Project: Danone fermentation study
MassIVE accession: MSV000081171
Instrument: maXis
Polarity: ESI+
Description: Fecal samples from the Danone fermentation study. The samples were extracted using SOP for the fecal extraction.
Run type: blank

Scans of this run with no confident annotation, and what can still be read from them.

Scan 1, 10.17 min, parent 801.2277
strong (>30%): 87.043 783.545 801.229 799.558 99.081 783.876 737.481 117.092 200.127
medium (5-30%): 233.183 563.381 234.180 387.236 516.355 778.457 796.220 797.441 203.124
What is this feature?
Fragments with one fitting formula: 117.092 C6H13O2+, 99.081 C6H11O+, 87.043 C4H7O2+. No formula scored well. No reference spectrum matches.

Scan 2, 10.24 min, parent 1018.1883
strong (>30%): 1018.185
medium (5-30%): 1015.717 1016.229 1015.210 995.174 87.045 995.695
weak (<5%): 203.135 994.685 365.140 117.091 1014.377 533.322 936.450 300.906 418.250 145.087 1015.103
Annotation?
Fragments with one fitting formula: 145.087 C7H13O3+, 117.091 C6H13O2+, 87.045 C4H7O2+. No formula scored well. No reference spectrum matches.

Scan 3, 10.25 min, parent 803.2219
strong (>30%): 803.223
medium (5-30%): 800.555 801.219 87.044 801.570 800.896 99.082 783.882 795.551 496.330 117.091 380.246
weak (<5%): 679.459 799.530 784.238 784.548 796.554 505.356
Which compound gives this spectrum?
Fragments with one fitting formula: 117.091 C6H13O2+, 87.044 C4H7O2+. No formula scored well. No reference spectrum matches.

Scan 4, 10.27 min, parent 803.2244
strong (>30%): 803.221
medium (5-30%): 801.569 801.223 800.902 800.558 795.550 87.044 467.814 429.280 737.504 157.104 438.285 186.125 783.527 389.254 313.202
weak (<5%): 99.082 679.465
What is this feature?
Fragments with one fitting formula: 87.044 C4H7O2+. No formula scored well. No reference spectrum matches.

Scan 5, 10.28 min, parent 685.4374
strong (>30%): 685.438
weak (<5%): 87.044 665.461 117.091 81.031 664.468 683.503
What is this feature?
Tentative composition C42H63NaO4P+. Another ion of the same compound would help confirm this.

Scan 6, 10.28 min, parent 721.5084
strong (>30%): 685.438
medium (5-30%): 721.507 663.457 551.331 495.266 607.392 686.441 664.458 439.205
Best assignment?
Tentative composition C44H70N2O4P+. Another ion of the same compound would help confirm this. Some main peaks are unassigned, so the spectrum may be mixed.

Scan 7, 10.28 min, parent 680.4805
strong (>30%): 663.456 [C42H64O4P+ (NH3 lost)] 365.136 495.269 337.105 664.461 607.393 [C38H56O4P+ (C4H11N lost)] 439.203 [C26H32O4P+] 551.328 [C34H48O4P+]
medium (5-30%): 366.139 327.077 [C18H16O4P+] 677.408 383.142 [C22H24O4P+] 552.343 665.464 87.043 496.269 608.400 [C38H57O4P+•] 440.211 [C26H33O4P+•]
Annotation?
Likely Tris(2,4-di-tert-butylphenyl)phosphate, CC(C)(C)c1ccc(OP(=O)(Oc2ccc(C(C)(C)C)cc2C(C)(C)C)Oc2ccc(C(C)(C)C)cc2C(C)(C)C)c(C(C)(C)C)c1 (C42H63O4P, [M+NH4]+). Likely class: Organic phosphoric acids and derivatives.
Structure candidates for C42H63O4P [M+NH4]+, most likely first: Tris(2,4-di-tert-butylphenyl)phosphate, CC(C)(C)c1ccc(OP(=O)(Oc2ccc(C(C)(C)C)cc2C(C)(C)C)Oc2ccc(C(C)(C)C)cc2C(C)(C)C)c(C(C)(C)C)c1: 0.79; not listed: 0.21

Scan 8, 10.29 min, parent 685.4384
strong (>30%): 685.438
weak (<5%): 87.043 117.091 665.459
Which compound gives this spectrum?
Tentative composition C42H63NaO4P+. Another ion of the same compound would help confirm this.
